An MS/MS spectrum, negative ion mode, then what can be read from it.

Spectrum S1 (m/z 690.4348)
78.9577:245 81.0333:31 83.0489:93 152.9949:96[C3H6O5P-] 163.1120:73[C11H15O-] 165.1275:37 168.0421:74 209.1176:999[C12H17O3-] 210.1213:45 224.0686:45[C7H15NO5P-] 227.1283:265[C12H19O4-] 253.2170:33 255.2327:650[C16H31O2-] 256.2363:55 455.1686:127 480.3109:59[C23H47NO7P-] 690.4348:422[C35H65NO10P- (precursor)]
Result: Best ion formula, uncertain: C35H65NO10P-. Likely class: Glycerophospholipids. Energy setting: 27.5.

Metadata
Source given for the study: Cheniella glauca
MS platform: Q Exactive
Title: Reference metabolome of Cheniella glauca, several tissues, redundant spectra removed
